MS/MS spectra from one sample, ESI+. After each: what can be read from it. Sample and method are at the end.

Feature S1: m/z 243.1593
{"mzs": [55.055, 67.055, 69.070, 79.054, 81.070, 83.086, 93.070, 95.086, 97.065, 97.101, 99.081, 105.070, 107.086, 109.101, 111.081, 119.086, 121.102, 123.081, 133.102, 135.117, 137.133, 147.117, 161.133, 162.136, 163.148, 171.117, 179.143, 180.175, 181.159, 189.128, 207.138, 208.170, 225.149, 226.180, 226.216, 243.159], "intensities": [183, 192, 222, 157, 627, 383, 307, 713, 130, 291, 118, 133, 300, 79, 143, 211, 303, 257, 164, 156, 232, 179, 890, 148, 264, 188, 506, 263, 168, 300, 252, 296, 195, 833, 263, 1000], "ann": ["C4H7+", "C5H7+", "C5H9+", "C6H7+", "C6H9+", "C6H11+", "C7H9+", "C7H11+", "C6H9O+", "C7H13+", "C6H11O+", "C8H9+", "C8H11+", "C8H13+", "C7H11O+", "C9H11+", "C9H13+", "C8H11O+", "C10H13+", "C10H15+", "C10H17+", "C11H15+", "C12H17+", "", "C12H19+", "C13H15+", "C12H19O+", "", "C12H21O+", "C13H17O+", "C13H19O2+", "", "C13H21O3+", "", "", "C13H23O4+ precursor"]}
Interpretation: Probably FA 13:2;O2, C13H22O4, as [M+H]+. Confidence 0.75. RT = 3.8 min

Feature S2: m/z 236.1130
{"mzs": [57.034, 57.070, 69.070, 85.101, 86.105, 89.060, 90.063, 107.070, 125.965, 133.086, 151.097, 152.100, 154.967, 159.065, 172.978, 218.190], "intensities": [37, 95, 96, 530, 111, 1000, 125, 54, 29, 126, 137, 39, 29, 278, 132, 83], "ann": ["", "C4H9+", "C5H9+", "C6H13+", "", "C4H9O2+", "", "C4H11O3+", "", "C6H13O3+", "C6H15O4+", "", "", "C7H11O4+", "", ""]}
Interpretation: [M+NH4]+ of C9H14O6; best candidate, uncertain: triacetin, CC(=O)OCC(COC(C)=O)OC(C)=O. Confidence 0.51. RT = 3.7 min.
Ranked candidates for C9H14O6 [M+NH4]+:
- triacetin, CC(=O)OCC(COC(C)=O)OC(C)=O, p=51%
- 1,1-diacetyloxypropan-2-yl acetate, CC(=O)OC(C)C(OC(C)=O)OC(C)=O, p=9%
- [1-acetyloxy-3-(2-oxoethoxy)propyl] acetate, CC(=O)OC(CCOCC=O)OC(C)=O, p=3%
- other, p=37%

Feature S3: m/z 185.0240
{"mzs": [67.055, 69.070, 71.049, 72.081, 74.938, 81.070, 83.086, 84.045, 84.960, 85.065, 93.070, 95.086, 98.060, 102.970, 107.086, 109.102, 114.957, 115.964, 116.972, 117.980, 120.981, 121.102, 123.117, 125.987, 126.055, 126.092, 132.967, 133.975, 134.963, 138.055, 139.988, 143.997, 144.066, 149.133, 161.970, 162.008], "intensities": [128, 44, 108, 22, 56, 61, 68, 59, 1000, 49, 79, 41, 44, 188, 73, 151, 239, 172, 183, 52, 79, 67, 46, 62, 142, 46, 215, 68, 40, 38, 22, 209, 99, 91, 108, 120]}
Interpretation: Likely inorganic or metal-containing ion. Confidence 0.80. RT = 3.9 min

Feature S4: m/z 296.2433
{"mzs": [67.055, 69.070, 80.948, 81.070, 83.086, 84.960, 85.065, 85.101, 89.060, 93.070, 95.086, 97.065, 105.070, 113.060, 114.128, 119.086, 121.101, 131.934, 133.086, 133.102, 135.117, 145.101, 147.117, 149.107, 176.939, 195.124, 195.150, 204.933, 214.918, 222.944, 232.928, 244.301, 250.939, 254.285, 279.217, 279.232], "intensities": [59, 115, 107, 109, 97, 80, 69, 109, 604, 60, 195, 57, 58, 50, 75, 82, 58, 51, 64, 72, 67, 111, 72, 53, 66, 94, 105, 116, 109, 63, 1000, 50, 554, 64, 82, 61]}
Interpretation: Composition C14H34NO5+; not identified further. This scan alone may not settle the call. Some main peaks are unassigned, so the spectrum may be mixed. RT = 3.9 min

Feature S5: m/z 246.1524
{"mzs": [55.018, 55.055, 57.070, 58.995, 67.055, 69.070, 73.011, 76.022, 81.070, 82.073, 83.086, 86.990, 87.026, 88.022, 88.039, 88.076, 95.086, 97.101, 101.042, 105.001, 115.058, 116.053, 123.117, 124.087, 142.159, 143.163, 157.105, 183.121, 200.147, 201.151, 229.126, 230.129, 246.152], "intensities": [53, 61, 60, 94, 195, 194, 20, 140, 377, 26, 122, 113, 333, 27, 38, 20, 22, 23, 145, 93, 24, 73, 91, 26, 730, 71, 67, 40, 325, 37, 809, 114, 1000], "ann": ["C3H3O+", "C4H7+", "C4H9+ (*CCCC)", "C2H3S+", "C5H7+", "C5H9+", "", "C2H6NS+", "C6H9+", "", "C6H11+", "C3H3OS+", "C4H7S+", "", "C3H6NO2+", "", "", "", "C5H9S+", "C3H5O2S+", "", "C5H10NS+", "C9H15+", "", "C9H20N+", "", "C9H17S+", "C11H19S+", "C11H22NS+", "", "C12H21O2S+", "", "C12H24NO2S+ precursor"]}
Interpretation: Likely 2-octyl-1,3-thiazolidine-4-carboxylic acid, CCCCCCCCC1NC(C(=O)O)CS1 (C12H23NO2S, [M+H]+). Likely class: Carboxylic acids and derivatives. Confidence 0.70. RT = 3.7 min.
Ranked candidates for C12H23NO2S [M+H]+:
- 2-octyl-1,3-thiazolidine-4-carboxylic acid, CCCCCCCCC1NC(C(=O)O)CS1, p=70%
- other, p=30%

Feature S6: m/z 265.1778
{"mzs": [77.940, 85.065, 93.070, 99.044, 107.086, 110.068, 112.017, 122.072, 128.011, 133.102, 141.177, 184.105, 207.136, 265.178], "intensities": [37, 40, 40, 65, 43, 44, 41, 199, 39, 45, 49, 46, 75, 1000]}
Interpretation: Low-mass fragments fit 122.072 C6H8N3+, 99.044 C5H7O2+, 93.070 C7H9+, 85.065 C5H9O+. RT = 3.8 min

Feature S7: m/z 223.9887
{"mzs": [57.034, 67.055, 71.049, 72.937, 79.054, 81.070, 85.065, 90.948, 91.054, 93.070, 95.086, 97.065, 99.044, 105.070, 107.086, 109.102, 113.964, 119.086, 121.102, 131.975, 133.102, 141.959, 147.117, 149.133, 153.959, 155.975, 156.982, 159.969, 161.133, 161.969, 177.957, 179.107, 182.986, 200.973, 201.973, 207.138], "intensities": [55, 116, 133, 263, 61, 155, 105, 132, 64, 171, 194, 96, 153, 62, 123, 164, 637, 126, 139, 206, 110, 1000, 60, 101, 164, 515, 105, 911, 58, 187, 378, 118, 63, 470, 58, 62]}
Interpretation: Likely inorganic or metal-containing ion. Confidence 0.80. RT = 3.9 min

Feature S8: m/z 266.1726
{"mzs": [59.050, 69.070, 81.070, 85.065, 87.080, 87.912, 93.070, 93.992, 95.086, 105.070, 107.054, 107.086, 109.065, 109.070, 109.101, 125.021, 149.096, 179.105, 181.084, 219.141, 220.907, 221.115, 249.147, 249.185, 266.173], "intensities": [15, 7, 15, 9, 13, 6, 7, 7, 16, 7, 7, 8, 8, 7, 8, 14, 9, 47, 14, 7, 17, 11, 13, 14, 1000], "ann": ["C3H7O+", "C5H9+", "C6H9+", "C5H9O+", "C5H11O+", "", "C7H9+", "", "C7H11+", "C8H9+", "", "C8H11+", "C7H9O+", "", "C8H13+", "C4H6NaO3+", "C10H13O+", "C9H16NaO2+", "C8H14NaO3+", "", "", "C11H18NaO3+", "C13H22NaO3+", "", "C13H25NNaO3+ precursor"]}
Interpretation: Best ion formula, uncertain: C13H25NNaO3+. This scan alone may not settle the call. Confidence 0.74. RT = 3.7 min

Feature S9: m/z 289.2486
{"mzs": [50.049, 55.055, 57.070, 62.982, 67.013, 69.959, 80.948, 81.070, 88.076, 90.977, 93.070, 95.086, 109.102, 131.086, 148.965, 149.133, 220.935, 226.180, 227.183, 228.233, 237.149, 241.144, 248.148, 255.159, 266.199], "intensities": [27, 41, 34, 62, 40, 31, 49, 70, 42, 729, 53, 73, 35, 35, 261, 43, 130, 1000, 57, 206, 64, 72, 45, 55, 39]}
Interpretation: Low-mass fragments fit 95.086 C7H11+, 81.070 C6H9+. RT = 3.7 min

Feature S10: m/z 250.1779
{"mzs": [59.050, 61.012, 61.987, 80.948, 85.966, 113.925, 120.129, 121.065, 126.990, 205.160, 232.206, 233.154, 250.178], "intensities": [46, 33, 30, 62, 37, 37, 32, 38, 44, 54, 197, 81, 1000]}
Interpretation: Composition C13H25NNaO2+; not identified further. Another ion of the same compound would help confirm this. RT = 3.9 min

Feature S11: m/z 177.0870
{"mzs": [56.050, 58.066, 81.070, 88.022, 91.054, 102.055, 103.059, 117.070, 119.050, 121.102, 131.086, 132.081, 136.076, 155.975, 159.081, 177.087], "intensities": [250, 154, 22, 144, 85, 1000, 35, 61, 296, 20, 25, 23, 28, 26, 24, 77], "ann": ["C3H6N+", "C3H8N+", "", "", "", "C4H8NO2+", "", "", "", "", "", "", "", "", "", "C6H13N2O4+ precursor"]}
Interpretation: [M+H]+ of C6H12N2O4; best candidate, uncertain: Ethylenediaminediacetic acid, O=C(O)CNCCNCC(=O)O. Likely class: Carboxylic acids and derivatives. Confidence 0.60. RT = 3.8 min.
Ranked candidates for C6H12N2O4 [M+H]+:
- Ethylenediaminediacetic acid, O=C(O)CNCCNCC(=O)O, p=60%
- 2-amino-3-(carboxymethylamino)butanoic acid, CC(NCC(=O)O)C(N)C(=O)O, p=10%
- 2-amino-4-(2-aminoacetyl)oxybutanoic acid, NCC(=O)OCCC(N)C(=O)O, p=6%
- other, p=24%

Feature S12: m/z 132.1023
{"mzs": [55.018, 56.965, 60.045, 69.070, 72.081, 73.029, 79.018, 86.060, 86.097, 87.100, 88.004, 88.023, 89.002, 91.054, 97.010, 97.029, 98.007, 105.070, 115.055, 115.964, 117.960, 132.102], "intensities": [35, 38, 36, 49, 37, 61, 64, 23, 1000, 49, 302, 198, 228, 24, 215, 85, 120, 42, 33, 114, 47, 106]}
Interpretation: Likely formula C6H13NO2 ([M+H]+, ion C6H14NO2+). Some main peaks are unassigned, so the spectrum may be mixed. RT = 3.7 min

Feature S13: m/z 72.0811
{"mzs": [55.018, 55.055, 56.050, 57.058, 72.081], "intensities": [21, 512, 37, 126, 1000], "ann": ["", "C4H7+", "C3H6N+", "", "C4H10N+ precursor"]}
Interpretation: Best ion formula, uncertain: C4H10N+. Confidence 0.87. RT = 3.9 min

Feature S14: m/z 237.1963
{"mzs": [55.055, 57.070, 67.055, 69.045, 69.070, 71.086, 81.070, 95.086, 105.034, 109.101, 123.117, 125.965, 141.128, 149.962, 154.967, 160.069, 163.075, 169.159, 172.978, 190.989, 237.196], "intensities": [6, 47, 21, 108, 12, 48, 44, 25, 6, 7, 13, 6, 13, 6, 6, 5, 12, 28, 44, 14, 1000], "ann": ["C4H7+", "C4H9+", "C5H7+", "C3H5N2+", "C5H9+", "C5H11+", "C6H9+", "C7H11+", "C7H5O+", "C8H13+", "C9H15+", "", "C9H17O+", "", "", "", "", "C11H21O+", "", "", "C14H25N2O+ precursor"]}
Interpretation: Likely formula C14H24N2O ([M+H]+, ion C14H25N2O+). Likely class: Azoles. Confidence 0.89. RT = 3.8 min.
Ranked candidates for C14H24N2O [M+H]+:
- CCCCCCCCC(=O)CCn1ccnc1 (in silico), p=22%
- other, p=78%

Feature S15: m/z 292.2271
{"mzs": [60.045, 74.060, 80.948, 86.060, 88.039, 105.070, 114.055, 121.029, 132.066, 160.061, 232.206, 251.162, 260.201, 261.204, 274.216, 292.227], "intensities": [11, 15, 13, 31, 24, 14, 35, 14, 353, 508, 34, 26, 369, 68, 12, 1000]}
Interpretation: Losses from the precursor: CH4O to 260.201. Low-mass fragments fit 114.055 C5H8NO2+, 86.060 C4H8NO+. RT = 3.9 min

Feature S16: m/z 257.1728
{"mzs": [67.055, 69.070, 71.049, 81.070, 83.085, 85.065, 93.070, 95.086, 97.065, 97.101, 99.080, 107.086, 109.065, 109.102, 111.080, 113.060, 119.086, 121.102, 125.097, 131.086, 133.102, 140.069, 141.091, 141.139, 142.123, 147.117, 152.116, 159.149, 165.181, 185.133, 187.149, 221.154, 223.170, 238.072, 239.164, 257.172], "intensities": [13, 33, 14, 52, 10, 19, 16, 51, 15, 13, 12, 13, 11, 10, 10, 10, 17, 17, 11, 9, 17, 40, 12, 15, 91, 38, 10, 15, 11, 13, 21, 43, 16, 9, 51, 1000], "ann": ["C5H7+", "C5H9+", "C4H7O+", "C6H9+", "C6H11+", "C5H9O+", "C7H9+", "C7H11+", "C6H9O+", "C7H13+", "C6H11O+", "C8H11+", "C7H9O+", "C8H13+", "C7H11O+", "C6H9O2+", "C9H11+", "C9H13+", "C8H13O+", "", "C10H13+", "", "C8H13O2+", "", "", "C11H15+", "", "", "", "", "", "", "", "", "", "C12H26NaO4+ precursor"]}
Interpretation: Likely formula C12H26O4 ([M+Na]+, ion C12H26NaO4+). Likely class: Organooxygen compounds. Another ion of the same compound would help confirm this. Confidence 0.92. RT = 3.7 min

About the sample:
Source: Mus musculus
Acquired on: Q Exactive
Study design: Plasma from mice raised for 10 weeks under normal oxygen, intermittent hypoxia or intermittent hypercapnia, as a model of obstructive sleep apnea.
This injection: material: blood plasma; time: 10 weeks
Dataset: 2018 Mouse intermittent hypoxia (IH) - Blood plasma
